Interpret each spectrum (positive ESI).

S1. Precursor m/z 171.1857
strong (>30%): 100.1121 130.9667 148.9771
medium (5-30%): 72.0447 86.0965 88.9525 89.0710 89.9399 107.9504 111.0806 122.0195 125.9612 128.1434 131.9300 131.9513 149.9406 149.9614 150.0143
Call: Ion formula C10H23N2+; adduct and structure open. A better scan would help confirm this. Some main peaks are unassigned, so the spectrum may be mixed. RT = 0.6 min

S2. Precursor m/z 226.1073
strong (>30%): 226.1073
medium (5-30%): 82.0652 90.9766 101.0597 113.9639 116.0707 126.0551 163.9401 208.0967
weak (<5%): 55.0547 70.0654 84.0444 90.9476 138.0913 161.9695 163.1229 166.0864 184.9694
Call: Tentative composition C11H16NO4+. RT = 0.7 min.
Annotated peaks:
55.0547 = C4H7+ loss of C7H9NO4
70.0654 = C4H8N+ loss of C7H8O4
82.0652 = C5H8N+ loss of C6H8O4
84.0444 = C4H6NO+ loss of C7H10O3
101.0597 = C5H9O2+ loss of C6H7NO2
116.0707 = C5H10NO2+ loss of C6H6O2
126.0551 = C6H8NO2+ loss of C5H8O2
138.0913 = C8H12NO+ loss of C3H4O3
166.0864 = C9H12NO2+ loss of C2H4O2
208.0967 = C11H14NO3+ loss of H2O
226.1073 = C11H16NO4+ precursor

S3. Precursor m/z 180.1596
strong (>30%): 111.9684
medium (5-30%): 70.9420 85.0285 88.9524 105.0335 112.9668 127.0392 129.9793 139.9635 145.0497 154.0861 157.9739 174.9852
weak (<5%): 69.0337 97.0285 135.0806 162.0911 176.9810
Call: Reads as inorganic or metal-containing ion. A better scan would help confirm this. RT = 0.7 min

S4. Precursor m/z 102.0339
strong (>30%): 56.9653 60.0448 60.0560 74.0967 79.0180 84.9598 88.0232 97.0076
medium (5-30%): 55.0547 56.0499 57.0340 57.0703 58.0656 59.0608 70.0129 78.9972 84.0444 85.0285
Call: No confident formula. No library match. RT = 0.7 min

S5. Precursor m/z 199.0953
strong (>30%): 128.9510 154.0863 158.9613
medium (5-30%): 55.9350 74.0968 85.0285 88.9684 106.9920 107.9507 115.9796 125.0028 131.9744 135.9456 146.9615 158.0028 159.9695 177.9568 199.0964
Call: Small ions: 154.0863 C8H12NO2+, 85.0285 C4H5O2+. No confident formula. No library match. RT = 0.7 min

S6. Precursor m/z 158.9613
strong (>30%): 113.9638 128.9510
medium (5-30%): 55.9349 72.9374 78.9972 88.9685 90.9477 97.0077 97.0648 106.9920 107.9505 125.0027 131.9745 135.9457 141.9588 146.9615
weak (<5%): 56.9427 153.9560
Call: Reads as inorganic or metal-containing ion. RT = 0.8 min

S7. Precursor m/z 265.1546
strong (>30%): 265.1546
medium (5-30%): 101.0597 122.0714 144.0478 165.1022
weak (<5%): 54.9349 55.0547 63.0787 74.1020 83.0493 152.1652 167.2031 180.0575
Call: Ion formula C14H21N2O3+; adduct and structure open. A better scan would help confirm this. RT = 0.8 min

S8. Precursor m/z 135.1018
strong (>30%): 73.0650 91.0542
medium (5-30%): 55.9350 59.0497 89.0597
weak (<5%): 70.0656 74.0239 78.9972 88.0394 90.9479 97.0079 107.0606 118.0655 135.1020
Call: Likely 2-(2-Ethoxyethoxy)ethanol, CCOCCOCCO (C6H14O3, [M+H]+). RT = 0.8 min.
Possible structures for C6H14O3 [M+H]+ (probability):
2-(2-Ethoxyethoxy)ethanol, CCOCCOCCO (0.80)
not listed (0.20)
Annotated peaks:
59.0497 = C3H7O+ loss of C3H8O2
73.0650 = C4H9O+ loss of C2H6O2
89.0597 = C4H9O2+ loss of C2H6O
135.1020 = C6H15O3+ precursor

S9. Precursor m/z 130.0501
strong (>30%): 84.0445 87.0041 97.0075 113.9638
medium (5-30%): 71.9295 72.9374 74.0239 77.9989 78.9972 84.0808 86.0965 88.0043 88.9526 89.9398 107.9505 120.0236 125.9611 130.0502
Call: C5H8NO3+; most likely C5H7NO3 as [M+H]+. No structure assigned. Some main peaks are unassigned, so the spectrum may be mixed. RT = 0.8 min

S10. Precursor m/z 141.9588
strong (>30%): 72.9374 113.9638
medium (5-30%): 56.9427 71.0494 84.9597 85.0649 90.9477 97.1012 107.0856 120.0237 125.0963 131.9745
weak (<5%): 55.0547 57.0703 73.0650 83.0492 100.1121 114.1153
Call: Reads as iron adduct ion (FeC3H4NO2+). RT = 0.9 min

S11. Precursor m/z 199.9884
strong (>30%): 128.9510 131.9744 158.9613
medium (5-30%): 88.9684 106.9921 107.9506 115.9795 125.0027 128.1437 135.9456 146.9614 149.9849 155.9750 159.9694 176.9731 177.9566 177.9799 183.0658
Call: Reads as inorganic or metal-containing ion. RT = 0.9 min

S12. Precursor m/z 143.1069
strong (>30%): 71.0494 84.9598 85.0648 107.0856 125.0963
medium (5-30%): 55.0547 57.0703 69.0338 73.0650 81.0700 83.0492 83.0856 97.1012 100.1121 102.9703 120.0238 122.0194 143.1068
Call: C8H15O2+; most likely C8H14O2 as [M+H]+. No structure assigned. RT = 0.9 min.
Annotated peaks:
55.0547 = C4H7+ loss of C4H8O2
57.0703 = C4H9+ loss of C4H6O2
69.0338 = C4H5O+ loss of C4H10O
71.0494 = C4H7O+ loss of C4H8O
73.0650 = C4H9O+ loss of C4H6O
81.0700 = C6H9+ loss of C2H6O2
83.0492 = C5H7O+ loss of C3H8O
83.0856 = C6H11+ loss of C2H4O2
85.0648 = C5H9O+ loss of C3H6O
97.1012 = C7H13+ loss of CH2O2
107.0856 = C8H11+ loss of 2 H2O
125.0963 = C8H13O+ loss of H2O
143.1068 = C8H15O2+ precursor

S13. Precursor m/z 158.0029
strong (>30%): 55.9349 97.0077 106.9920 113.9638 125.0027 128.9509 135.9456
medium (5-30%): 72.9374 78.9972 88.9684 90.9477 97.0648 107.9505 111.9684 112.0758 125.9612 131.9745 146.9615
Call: Reads as inorganic or metal-containing ion. RT = 0.9 min

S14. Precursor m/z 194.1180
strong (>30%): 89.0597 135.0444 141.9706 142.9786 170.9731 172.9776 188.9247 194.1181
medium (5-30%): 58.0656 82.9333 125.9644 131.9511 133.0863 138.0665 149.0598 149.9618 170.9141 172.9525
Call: Ion formula C11H16NO2+; adduct and structure open. A better scan would help confirm this. Some main peaks are unassigned, so the spectrum may be mixed. RT = 0.9 min

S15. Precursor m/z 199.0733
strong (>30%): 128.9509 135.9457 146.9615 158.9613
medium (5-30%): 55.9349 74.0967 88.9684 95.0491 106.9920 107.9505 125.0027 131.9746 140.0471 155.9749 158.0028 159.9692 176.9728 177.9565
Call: Reads as calcium adduct ion (CaC5H16N2O2Na+). RT = 0.9 min

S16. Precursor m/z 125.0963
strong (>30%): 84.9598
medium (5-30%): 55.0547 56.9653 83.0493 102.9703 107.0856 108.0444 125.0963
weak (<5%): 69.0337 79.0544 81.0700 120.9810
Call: Tentative composition C8H13O+. Possibly formed in the source. Some main peaks are unassigned, so the spectrum may be mixed. RT = 0.9 min

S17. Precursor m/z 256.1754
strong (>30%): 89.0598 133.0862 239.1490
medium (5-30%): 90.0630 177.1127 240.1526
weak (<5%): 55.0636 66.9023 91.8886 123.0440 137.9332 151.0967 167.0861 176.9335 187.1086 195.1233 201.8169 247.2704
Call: Likely pentaethylene glycol, OCCOCCOCCOCCOCCO (C10H22O6, [M+NH4]+). RT = 0.9 min.
Possible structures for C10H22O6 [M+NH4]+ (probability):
pentaethylene glycol, OCCOCCOCCOCCOCCO (0.90)
not listed (0.10)
Annotated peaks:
89.0598 = C4H9O2+ loss of C6H17NO4
133.0862 = C6H13O3+ loss of C4H13NO3
151.0967 = C6H15O4+ loss of C4H11NO2
177.1127 = C8H17O4+ loss of C2H9NO2
239.1490 = C10H23O6+ loss of NH3

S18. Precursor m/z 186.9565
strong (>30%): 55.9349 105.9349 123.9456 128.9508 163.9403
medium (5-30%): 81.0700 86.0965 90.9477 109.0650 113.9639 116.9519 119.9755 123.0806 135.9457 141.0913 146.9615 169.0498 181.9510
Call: Reads as inorganic or metal-containing ion. RT = 1.0 min

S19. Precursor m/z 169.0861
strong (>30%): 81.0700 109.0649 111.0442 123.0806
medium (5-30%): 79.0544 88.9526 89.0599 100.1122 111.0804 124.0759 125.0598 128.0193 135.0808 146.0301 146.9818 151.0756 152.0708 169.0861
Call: Losses from the precursor: H2O to 151.0756, CH2O2 to 123.0806, C2H4O2 to 109.0649. Small ions: 135.0808 C9H11O+, 125.0598 C7H9O2+, 124.0759 C7H10NO+, 123.0806 C8H11O+, 111.0804 C7H11O+, 111.0442 C6H7O2+, 109.0649 C7H9O+, 89.0599 C4H9O2+, 81.0700 C6H9+, 79.0544 C6H7+. No confident formula. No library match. RT = 1.0 min

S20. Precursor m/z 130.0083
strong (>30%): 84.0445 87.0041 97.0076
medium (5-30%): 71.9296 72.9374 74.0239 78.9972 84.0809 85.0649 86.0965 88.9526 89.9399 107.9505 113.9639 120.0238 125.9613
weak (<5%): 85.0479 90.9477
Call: No confident formula. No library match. RT = 1.0 min

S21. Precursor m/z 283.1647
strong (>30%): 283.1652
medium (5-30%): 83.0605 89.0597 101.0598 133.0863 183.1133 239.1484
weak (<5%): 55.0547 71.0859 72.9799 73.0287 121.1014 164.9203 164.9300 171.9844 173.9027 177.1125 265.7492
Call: Small ions: 133.0863 C6H13O3+, 121.1014 C9H13+, 101.0598 C5H9O2+, 89.0597 C4H9O2+, 83.0605 C4H7N2+, 73.0287 C3H5O2+, 71.0859 C5H11+, 55.0547 C4H7+. No confident formula. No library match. RT = 1.0 min

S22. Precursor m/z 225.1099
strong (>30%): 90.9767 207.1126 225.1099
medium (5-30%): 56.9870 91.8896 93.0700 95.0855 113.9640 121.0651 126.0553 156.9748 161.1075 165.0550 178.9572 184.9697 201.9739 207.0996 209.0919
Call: Tentative composition C10H18NaO4+. A better scan would help confirm this. Some main peaks are unassigned, so the spectrum may be mixed. RT = 1.0 min

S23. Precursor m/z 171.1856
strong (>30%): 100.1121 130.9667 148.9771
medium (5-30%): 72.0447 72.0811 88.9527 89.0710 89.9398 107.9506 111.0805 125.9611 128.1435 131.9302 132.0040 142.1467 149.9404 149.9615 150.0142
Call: Ion formula C10H23N2+; adduct and structure open. A better scan would help confirm this. Some main peaks are unassigned, so the spectrum may be mixed. RT = 1.1 min

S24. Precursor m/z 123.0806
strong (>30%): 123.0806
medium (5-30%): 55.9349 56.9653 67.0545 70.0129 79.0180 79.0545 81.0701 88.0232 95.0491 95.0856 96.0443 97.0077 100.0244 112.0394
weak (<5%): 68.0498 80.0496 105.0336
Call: C8H11O+; most likely C8H10O as [M+H]+. No structure assigned. RT = 1.1 min

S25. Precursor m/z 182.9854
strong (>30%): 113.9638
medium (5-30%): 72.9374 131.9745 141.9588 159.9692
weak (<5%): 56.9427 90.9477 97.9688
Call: Reads as inorganic or metal-containing ion. RT = 1.1 min
